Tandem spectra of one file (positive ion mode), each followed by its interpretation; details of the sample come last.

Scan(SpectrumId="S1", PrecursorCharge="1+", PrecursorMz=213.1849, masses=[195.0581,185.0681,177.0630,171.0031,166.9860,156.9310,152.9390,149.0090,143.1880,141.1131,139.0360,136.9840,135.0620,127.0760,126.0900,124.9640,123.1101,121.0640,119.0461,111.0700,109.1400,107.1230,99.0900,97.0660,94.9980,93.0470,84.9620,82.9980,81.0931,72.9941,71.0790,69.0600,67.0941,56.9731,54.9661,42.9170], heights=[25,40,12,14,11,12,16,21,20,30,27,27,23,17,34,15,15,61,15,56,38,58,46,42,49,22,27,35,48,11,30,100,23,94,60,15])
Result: Tentative composition C13H25O2+. Much of the strong signal is not assigned to this ion. tR 3562 s.

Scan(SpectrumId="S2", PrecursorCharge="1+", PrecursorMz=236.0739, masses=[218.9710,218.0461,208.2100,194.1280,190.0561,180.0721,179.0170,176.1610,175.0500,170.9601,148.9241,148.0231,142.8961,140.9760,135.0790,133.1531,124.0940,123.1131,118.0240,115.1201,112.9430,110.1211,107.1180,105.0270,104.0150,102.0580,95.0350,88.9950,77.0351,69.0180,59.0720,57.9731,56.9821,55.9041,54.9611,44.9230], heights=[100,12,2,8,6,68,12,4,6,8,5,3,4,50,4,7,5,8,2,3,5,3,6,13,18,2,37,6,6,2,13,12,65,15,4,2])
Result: Tentative composition C12H14NO2S+. A better scan would help confirm this. Much of the strong signal is not assigned to this ion. tR 3557 s.

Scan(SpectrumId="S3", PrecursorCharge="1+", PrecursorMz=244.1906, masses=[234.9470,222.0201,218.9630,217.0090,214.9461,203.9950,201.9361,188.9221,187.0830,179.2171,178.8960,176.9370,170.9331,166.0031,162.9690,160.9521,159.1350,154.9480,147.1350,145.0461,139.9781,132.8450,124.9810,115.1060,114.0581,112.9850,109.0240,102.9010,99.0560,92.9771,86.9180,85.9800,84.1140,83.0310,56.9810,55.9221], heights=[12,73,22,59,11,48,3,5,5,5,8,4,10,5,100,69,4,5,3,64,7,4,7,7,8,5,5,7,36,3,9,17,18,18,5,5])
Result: Tentative composition C13H26NO3+. Much of the strong signal is not assigned to this ion. tR 3556 s.

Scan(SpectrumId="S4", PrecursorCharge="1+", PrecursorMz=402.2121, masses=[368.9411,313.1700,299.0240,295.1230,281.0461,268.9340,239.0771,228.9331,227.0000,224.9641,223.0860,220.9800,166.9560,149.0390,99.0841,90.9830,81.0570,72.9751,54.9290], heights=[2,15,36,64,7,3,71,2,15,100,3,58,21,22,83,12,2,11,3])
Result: Reads as siloxane background ion. A better scan would help confirm this. tR 3562 s.

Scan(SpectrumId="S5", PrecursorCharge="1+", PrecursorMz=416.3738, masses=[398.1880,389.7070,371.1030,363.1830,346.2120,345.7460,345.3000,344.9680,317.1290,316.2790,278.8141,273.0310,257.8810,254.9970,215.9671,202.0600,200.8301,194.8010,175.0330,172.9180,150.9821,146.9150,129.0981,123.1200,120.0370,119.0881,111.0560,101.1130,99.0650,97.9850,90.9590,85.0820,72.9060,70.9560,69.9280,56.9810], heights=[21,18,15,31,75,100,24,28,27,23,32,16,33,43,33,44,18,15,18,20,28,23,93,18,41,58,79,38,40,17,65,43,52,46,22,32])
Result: Tentative composition C24H50NO4+. Much of the strong signal is not assigned to this ion. tR 3564 s.

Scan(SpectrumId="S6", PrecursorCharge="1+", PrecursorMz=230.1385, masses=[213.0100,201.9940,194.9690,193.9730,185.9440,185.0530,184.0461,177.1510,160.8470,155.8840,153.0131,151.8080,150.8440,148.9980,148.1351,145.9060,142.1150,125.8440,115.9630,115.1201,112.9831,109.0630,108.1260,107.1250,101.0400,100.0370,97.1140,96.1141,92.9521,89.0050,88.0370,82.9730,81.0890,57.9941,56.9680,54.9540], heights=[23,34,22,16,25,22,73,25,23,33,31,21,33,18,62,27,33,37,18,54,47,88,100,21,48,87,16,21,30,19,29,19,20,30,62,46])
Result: Tentative composition C11H20NO4+. tR 3561 s.

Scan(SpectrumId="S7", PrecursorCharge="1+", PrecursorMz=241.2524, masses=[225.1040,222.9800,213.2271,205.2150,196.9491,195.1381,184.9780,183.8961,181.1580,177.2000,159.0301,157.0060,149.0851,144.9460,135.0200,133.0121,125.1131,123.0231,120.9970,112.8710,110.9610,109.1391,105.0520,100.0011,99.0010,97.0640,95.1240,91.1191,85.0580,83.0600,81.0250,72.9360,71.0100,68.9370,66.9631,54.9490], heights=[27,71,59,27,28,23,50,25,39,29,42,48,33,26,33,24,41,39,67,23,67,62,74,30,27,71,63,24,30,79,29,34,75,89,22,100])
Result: Tentative composition C16H33O+. Much of the strong signal is not assigned to this ion. tR 3562 s.

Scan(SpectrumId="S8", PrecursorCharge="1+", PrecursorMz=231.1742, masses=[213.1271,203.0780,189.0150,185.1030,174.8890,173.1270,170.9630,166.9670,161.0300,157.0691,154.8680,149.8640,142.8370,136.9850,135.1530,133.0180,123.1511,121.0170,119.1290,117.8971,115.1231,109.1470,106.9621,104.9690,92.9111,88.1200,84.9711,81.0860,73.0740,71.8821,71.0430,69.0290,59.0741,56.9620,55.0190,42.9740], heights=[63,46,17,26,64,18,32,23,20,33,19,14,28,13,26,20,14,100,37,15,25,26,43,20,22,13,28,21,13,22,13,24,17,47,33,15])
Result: No formula scored well. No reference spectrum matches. tR 3560 s.

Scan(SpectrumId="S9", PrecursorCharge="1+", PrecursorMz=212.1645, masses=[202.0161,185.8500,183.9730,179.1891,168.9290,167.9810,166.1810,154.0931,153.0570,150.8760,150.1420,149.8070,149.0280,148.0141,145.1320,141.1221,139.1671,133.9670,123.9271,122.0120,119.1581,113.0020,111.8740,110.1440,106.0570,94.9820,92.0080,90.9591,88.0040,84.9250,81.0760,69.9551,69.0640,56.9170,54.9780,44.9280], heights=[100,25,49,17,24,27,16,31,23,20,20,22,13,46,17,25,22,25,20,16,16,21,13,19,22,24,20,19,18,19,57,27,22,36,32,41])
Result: Tentative composition C12H22NO2+. tR 3557 s.

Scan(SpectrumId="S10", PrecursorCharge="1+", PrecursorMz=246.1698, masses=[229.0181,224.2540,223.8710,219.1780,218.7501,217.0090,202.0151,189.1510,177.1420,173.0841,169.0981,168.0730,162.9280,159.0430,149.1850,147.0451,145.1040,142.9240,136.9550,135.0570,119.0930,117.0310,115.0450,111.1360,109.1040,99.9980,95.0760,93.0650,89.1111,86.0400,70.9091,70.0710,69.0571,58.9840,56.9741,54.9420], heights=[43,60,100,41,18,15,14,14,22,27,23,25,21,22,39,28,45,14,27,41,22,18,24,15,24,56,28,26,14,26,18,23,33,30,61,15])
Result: Tentative composition C12H24NO4+. Much of the strong signal is not assigned to this ion. tR 3561 s.

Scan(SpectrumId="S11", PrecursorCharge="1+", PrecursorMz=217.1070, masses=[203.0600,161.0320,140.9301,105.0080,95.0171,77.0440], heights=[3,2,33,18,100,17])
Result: Tentative composition C10H17O5+. This ion alone may not settle the call. Much of the strong signal is not assigned to this ion. tR 3562 s.

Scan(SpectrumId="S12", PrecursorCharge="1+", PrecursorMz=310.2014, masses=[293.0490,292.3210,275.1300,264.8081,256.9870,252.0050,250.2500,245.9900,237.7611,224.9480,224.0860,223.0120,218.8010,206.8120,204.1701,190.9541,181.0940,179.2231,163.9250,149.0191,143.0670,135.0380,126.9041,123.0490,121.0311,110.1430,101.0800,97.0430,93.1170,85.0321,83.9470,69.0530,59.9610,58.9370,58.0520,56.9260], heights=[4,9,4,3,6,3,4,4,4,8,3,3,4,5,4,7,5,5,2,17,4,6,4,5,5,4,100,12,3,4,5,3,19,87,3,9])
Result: Tentative composition C17H28NO4+. Much of the strong signal is not assigned to this ion. tR 3558 s.

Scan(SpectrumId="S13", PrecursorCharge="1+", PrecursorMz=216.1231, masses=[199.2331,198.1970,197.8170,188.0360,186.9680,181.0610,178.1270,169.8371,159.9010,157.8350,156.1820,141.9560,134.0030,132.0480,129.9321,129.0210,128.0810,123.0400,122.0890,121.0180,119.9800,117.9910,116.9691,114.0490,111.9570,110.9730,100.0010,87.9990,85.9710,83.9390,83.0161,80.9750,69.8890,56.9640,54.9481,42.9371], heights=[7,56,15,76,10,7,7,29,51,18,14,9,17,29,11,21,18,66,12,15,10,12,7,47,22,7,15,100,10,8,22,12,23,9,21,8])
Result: Tentative composition C10H18NO4+. Much of the strong signal is not assigned to this ion. tR 3557 s.

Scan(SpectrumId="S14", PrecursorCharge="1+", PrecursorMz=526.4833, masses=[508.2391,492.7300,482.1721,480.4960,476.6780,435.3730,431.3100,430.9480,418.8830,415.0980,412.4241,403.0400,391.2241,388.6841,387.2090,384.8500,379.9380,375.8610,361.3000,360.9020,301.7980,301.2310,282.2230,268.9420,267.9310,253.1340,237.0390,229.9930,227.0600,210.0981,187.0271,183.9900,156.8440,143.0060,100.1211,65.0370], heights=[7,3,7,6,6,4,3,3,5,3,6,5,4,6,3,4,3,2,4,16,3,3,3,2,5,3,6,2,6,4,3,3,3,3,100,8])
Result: Tentative composition C32H64NO4+. A better scan would help confirm this. Much of the strong signal is not assigned to this ion. tR 3558 s.

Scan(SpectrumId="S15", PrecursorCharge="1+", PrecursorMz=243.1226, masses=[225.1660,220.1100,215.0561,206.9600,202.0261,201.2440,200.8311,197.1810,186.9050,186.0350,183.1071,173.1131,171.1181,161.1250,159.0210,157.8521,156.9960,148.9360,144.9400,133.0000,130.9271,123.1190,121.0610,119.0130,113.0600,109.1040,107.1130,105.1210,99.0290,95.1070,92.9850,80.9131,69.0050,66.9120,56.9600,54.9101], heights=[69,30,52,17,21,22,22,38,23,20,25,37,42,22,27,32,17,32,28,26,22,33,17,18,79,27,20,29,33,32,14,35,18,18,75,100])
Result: Tentative composition C12H19O5+. This ion alone may not settle the call. Much of the strong signal is not assigned to this ion. tR 3557 s.

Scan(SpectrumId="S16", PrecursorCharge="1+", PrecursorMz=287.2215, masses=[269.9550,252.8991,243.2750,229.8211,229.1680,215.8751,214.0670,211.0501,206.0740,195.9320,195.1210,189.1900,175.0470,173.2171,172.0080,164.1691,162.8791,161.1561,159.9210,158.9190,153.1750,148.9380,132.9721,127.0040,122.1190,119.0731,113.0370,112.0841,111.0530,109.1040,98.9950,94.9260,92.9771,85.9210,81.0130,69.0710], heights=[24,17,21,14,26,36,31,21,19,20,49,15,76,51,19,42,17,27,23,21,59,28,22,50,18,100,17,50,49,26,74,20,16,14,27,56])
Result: Tentative composition C16H31O4+. A better scan would help confirm this. Much of the strong signal is not assigned to this ion. tR 3562 s.

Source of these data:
Source: Homo sapiens
Instrument: Orbitrap Eclipse
Material: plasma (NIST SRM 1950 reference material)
Method: MS/MS in quadrupole linear ion trap
Study: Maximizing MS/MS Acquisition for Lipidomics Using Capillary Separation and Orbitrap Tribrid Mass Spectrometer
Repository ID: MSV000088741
